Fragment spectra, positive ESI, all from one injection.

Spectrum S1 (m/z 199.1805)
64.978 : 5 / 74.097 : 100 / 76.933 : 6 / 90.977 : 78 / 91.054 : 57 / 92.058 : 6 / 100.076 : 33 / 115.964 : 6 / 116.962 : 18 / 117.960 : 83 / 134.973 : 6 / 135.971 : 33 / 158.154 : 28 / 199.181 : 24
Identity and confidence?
Best ion formula, uncertain: C11H23N2O+. Confidence 0.61. Retention 7.7 min.
Structure candidates for C11H22N2O [M+H]+, most likely first: 0.49 3-cyclohexyl-1,1-diethylurea, CCN(CC)C(=O)NC1CCCCC1 | 0.51 other
Peak formulas, by exact mass: m/z 74.097 C4H12N+ | m/z 91.054 C7H7+ | m/z 100.076 C5H10NO+ | m/z 158.154 C9H20NO+ | m/z 199.181 precursor

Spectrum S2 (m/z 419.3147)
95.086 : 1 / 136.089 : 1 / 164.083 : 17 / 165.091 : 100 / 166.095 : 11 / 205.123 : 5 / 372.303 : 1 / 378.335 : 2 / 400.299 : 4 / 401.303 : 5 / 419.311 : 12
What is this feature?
Likely formula C26H42O4 ([M+H]+, ion C26H43O4+). Confidence 0.76. Retention 7.7 min.
Structure candidates for C26H42O4 [M+H]+, most likely first: 0.50 11'-Carboxy-alpha-chromanol, Cc1c(C)c2c(c(C)c1O)CCC(C)(CCCC(C)CCCC(C)CCC(=O)O)O2 | 0.03 CCCCCCOCCCCCCC(=O)C1(C)CCc2c(C)c(O)c(C)c(C)c2O1 | 0.47 other
Peak formulas, by exact mass: m/z 164.083 C10H12O2+• | m/z 165.091 C10H13O2+ | m/z 205.123 C13H17O2+ | m/z 419.311 precursor

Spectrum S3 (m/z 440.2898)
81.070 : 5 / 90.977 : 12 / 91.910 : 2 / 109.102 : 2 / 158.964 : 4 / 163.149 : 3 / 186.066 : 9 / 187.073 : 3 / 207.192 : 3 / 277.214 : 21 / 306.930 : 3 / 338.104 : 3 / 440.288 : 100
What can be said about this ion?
Small ions: 163.149 C12H19+, 109.102 C8H13+, 81.070 C6H9+. Formula: undetermined. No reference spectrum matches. Retention 7.7 min.

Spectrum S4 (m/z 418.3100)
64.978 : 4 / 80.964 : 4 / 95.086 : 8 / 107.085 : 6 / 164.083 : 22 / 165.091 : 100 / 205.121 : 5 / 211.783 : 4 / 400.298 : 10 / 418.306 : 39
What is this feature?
Small ions: 107.085 C8H11+, 95.086 C7H11+. Formula: undetermined. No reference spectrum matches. Retention 7.7 min.

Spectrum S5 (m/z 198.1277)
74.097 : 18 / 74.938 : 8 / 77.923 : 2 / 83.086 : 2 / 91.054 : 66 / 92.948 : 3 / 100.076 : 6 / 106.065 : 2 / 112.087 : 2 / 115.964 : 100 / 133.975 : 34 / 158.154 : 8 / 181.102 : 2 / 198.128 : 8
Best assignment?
Ion formula C14H16N+; adduct and structure open. Some main peaks are unassigned, so the spectrum may be mixed. Retention 7.8 min.

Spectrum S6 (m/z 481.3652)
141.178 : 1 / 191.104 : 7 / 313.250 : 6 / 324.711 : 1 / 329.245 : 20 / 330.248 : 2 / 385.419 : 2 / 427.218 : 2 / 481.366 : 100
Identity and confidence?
Best ion formula, uncertain: C30H50NaO3+. Confidence 0.71. Retention 7.8 min.
Peak formulas, by exact mass: m/z 191.104 C10H16NaO2+ | m/z 313.250 C20H34NaO+ | m/z 329.245 C20H34NaO2+ | m/z 481.366 precursor

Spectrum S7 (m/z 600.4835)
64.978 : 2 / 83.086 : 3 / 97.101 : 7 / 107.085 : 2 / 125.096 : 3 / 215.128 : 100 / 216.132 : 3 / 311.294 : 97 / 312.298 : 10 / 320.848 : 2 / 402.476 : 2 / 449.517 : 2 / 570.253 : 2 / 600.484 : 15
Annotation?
Candidate ion formulas, none certain: C34H66NO7+ (score 0.77, explains 63%). If C34H66NO7+: main product ions: 311.294 C20H39O2+, 215.128 C11H19O4+, 97.101 C7H13+. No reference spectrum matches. Retention 7.8 min.

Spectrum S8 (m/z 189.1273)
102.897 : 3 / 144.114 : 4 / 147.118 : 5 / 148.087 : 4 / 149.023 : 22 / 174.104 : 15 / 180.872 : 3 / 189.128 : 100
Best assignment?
Ion formula C13H17O+; adduct and structure open. This scan alone may not settle the call. Retention 7.8 min.

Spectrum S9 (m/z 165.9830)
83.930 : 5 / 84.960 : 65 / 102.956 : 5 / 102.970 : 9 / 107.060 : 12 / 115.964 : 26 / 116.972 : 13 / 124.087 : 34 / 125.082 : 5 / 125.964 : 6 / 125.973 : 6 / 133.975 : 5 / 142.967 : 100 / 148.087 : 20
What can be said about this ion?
Likely inorganic or metal-containing ion. Confidence 0.80. Retention 7.8 min.

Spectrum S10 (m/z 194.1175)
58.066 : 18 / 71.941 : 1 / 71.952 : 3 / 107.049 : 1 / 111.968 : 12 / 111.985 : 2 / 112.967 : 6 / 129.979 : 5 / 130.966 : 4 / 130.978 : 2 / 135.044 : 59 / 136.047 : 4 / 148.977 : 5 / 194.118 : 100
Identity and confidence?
Likely formula C11H16NO2 ([M]+, ion C11H16NO2+). Confidence 0.75. Retention 7.9 min.
Structure candidates for C11H16NO2 [M]+, most likely first: 0.53 (4-carboxyphenyl)methyl-trimethylazanium, C[N+](C)(C)Cc1ccc(C(=O)O)cc1 | 0.47 other
Peak formulas, by exact mass: m/z 58.066 C3H8N+ | m/z 135.044 C8H7O2+ | m/z 194.118 precursor

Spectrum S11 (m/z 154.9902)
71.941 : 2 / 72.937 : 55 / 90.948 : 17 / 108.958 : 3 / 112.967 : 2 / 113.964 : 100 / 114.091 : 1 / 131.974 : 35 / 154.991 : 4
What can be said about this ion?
Likely inorganic or metal-containing ion. Confidence 0.80. Retention 7.9 min.

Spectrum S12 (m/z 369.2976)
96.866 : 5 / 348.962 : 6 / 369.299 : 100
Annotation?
Ion formula C20H42NaO4+; adduct and structure open. This ion alone may not settle the call. Retention 8.0 min.

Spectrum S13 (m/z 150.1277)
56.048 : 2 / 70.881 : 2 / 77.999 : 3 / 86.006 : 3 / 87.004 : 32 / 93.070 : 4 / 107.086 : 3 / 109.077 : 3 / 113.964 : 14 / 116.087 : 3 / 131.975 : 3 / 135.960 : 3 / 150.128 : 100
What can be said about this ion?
Best ion formula, uncertain: C10H16N+. Retention 8.0 min.

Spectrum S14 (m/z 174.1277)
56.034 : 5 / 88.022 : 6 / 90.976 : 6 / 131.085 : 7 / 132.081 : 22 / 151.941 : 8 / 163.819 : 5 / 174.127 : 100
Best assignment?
Likely formula C12H15N ([M+H]+, ion C12H16N+). Retention 8.1 min.

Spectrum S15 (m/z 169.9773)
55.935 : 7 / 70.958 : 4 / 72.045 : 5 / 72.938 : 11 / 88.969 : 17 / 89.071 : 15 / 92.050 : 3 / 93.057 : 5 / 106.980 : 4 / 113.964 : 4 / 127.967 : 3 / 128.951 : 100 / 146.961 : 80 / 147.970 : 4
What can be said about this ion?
Likely inorganic or metal-containing ion. Confidence 0.80. Retention 8.1 min.

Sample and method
Organism: Rattus norvegicus
Instrument: Q Exactive
Preparation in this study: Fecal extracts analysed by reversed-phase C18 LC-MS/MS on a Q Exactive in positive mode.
Sample metadata: setting: normal light-dark cycle; treatment: prebiotic diet; material: feces
Data set: ONR Primary - Rat - fecal
Tags: ONR, Stool, metabolomics, sleep, GNPS
